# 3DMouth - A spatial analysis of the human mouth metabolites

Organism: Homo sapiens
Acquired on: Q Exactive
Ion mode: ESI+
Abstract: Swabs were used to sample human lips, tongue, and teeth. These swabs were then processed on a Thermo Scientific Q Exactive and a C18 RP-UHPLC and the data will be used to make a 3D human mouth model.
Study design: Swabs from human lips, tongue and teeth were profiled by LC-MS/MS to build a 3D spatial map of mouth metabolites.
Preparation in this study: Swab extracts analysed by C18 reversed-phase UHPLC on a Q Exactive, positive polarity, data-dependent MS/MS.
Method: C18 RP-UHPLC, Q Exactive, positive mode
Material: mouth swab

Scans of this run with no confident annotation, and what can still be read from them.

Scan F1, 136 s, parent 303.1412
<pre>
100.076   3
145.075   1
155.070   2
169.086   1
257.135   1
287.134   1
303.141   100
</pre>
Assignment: Ion formula C12H24NaO7+; adduct and structure open. Another ion of the same compound would help confirm this.

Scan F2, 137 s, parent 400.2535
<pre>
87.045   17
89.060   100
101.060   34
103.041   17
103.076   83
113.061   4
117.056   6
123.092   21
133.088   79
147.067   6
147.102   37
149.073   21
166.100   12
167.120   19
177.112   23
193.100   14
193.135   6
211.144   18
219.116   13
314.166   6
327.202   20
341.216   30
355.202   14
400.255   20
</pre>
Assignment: Ion C17H38NO9+, likely [M+NH4]+ of C17H34O9; structure open. This scan alone may not settle the call.
Peak assignments: 87.045 C4H7O2+ | 89.060 C4H9O2+ | 101.060 C5H9O2+ | 103.041 C4H7O3+ | 103.076 C5H11O2+ | 113.061 C6H9O2+ | 117.056 C5H9O3+ | 147.067 C6H11O4+ | 147.102 C7H15O3+ | 177.112 C8H17O4+ | 327.202 C14H31O8+ loss of C3H7NO | 341.216 C15H33O8+ loss of C2H5NO | 355.202 C15H31O9+ loss of C2H7N | 400.255 C17H38NO9+ precursor

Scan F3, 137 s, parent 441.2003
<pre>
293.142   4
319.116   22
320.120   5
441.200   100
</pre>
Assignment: Ion C23H26N6NaO2+, likely [M+Na]+ of C23H26N6O2; structure open. Class: Benzene and substituted derivatives. Another ion of the same compound would help confirm this.
Peak assignments: 319.116 C16H16N4NaO2+ | 441.200 C23H26N6NaO2+ precursor

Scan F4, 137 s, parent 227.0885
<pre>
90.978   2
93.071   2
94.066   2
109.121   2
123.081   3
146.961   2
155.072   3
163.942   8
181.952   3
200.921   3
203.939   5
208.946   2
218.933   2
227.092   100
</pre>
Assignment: Likely inorganic or metal-containing ion. This scan alone may not settle the call.

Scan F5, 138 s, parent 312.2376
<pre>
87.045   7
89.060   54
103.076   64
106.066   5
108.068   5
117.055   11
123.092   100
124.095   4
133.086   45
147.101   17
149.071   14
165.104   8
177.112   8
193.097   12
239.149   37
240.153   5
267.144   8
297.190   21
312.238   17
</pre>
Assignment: Low-mass fragments fit 89.060 C4H9O2+, 87.045 C4H7O2+.

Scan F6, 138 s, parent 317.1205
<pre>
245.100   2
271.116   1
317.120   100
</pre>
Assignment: Ion C12H22NaO8+, likely [M+Na]+ of C12H22O8; structure open. This scan alone may not settle the call.
Chance of each structure for C12H22O8 [M+Na]+: O=C(O)CCOCCOCCOCCOCCC(=O)O, p=30% | C=CC(=O)OCC(O)COCC(O)COCC(O)CO, p=5% | something else, p=65%
Peak assignments: 245.100 C9H18NaO6+ loss of C3H4O2 | 271.116 C11H20NaO6+ loss of CH2O2 | 317.120 C12H22NaO8+ precursor

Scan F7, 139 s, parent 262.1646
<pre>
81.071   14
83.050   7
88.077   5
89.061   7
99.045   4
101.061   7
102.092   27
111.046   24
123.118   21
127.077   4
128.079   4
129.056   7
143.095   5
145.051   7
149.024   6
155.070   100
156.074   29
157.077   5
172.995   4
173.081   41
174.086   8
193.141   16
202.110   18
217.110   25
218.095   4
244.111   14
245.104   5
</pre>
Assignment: Ion formula probably C12H24NO5+.
Peak assignments: 81.071 C6H9+ | 83.050 C5H7O+ | 89.061 C4H9O2+ | 99.045 C5H7O2+ | 101.061 C5H9O2+ | 111.046 C6H7O2+ | 123.118 C9H15+ | 127.077 C7H11O2+ | 129.056 C6H9O3+ | 145.051 C6H9O4+ | 202.110 C9H16NO4+ loss of C3H8O | 217.110 C10H17O5+ loss of C2H7N

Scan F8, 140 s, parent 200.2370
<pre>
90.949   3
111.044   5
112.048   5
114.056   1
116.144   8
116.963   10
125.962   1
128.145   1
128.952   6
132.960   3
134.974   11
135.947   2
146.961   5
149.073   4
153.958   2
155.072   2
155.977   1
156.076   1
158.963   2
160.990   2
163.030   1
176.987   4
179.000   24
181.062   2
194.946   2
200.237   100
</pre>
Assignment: Ion formula probably C13H30N+.

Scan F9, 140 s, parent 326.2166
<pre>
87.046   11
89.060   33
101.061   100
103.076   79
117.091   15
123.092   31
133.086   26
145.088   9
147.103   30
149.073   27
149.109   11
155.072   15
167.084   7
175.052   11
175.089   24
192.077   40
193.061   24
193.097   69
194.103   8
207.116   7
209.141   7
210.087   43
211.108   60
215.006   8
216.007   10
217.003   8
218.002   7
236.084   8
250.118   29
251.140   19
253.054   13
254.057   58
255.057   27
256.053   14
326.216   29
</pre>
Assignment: Ion formula probably C14H32NO7+.
Peak assignments: 87.046 C4H7O2+ | 89.060 C4H9O2+ | 101.061 C5H9O2+ | 103.076 C5H11O2+ | 117.091 C6H13O2+ | 145.088 C7H13O3+ | 147.103 C7H15O3+ | 209.141 C9H21O5+ | 326.216 C14H32NO7+ precursor

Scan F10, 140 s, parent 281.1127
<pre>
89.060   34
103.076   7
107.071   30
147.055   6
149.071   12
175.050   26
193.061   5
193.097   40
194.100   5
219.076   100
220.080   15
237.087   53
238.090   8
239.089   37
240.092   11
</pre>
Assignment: Neutral losses: C5H8O4 to 149.071. Low-mass fragments fit 107.071 C4H11O3+, 89.060 C4H9O2+. Tentative formulas, best first: C13H17N2O5+ 0.36.

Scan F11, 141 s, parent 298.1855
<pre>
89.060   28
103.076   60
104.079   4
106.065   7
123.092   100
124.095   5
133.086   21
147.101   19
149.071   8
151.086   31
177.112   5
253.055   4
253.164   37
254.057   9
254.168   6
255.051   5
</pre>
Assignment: Ion formula C12H28NO7+; adduct and structure open. This scan alone may not settle the call.
Peak assignments: 89.060 C4H9O2+ | 103.076 C5H11O2+ | 147.101 C7H15O3+ | 177.112 C8H17O4+ | 253.164 C11H25O6+ loss of CH3NO

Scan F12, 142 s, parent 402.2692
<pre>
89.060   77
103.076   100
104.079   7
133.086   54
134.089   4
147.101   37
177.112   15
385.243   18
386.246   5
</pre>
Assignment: [M+NH4]+ of C17H36O9, probably COCCOCCOCCOCCOCCOCCOCCOCCO. Class: Organooxygen compounds.
Chance of each structure for C17H36O9 [M+NH4]+: COCCOCCOCCOCCOCCOCCOCCOCCO, p=77% | something else, p=23%
Peak assignments: 89.060 C4H9O2+ | 103.076 C5H11O2+ (*CCOCCOC) | 147.101 C7H15O3+ (*CCOCCOCCOC) | 177.112 C8H17O4+ | 385.243 C17H37O9+ loss of NH3

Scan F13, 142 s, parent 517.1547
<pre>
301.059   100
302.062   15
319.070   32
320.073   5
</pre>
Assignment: Tentative formulas, best first: C26H31O7P2+ 0.38.

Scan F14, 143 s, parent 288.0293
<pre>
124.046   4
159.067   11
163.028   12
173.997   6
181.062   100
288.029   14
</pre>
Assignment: No confident match or formula.

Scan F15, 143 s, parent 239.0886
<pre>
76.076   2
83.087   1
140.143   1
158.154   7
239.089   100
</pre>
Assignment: Ion formula C10H16NaO5+; adduct and structure open. Another ion of the same compound would help confirm this.

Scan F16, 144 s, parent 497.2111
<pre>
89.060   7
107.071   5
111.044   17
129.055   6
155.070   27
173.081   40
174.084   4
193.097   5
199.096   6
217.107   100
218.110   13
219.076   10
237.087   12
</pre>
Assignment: Probably not a sample metabolite as such: magnesium adduct ion, MgC17H37N4O9S+. This scan alone may not settle the call.
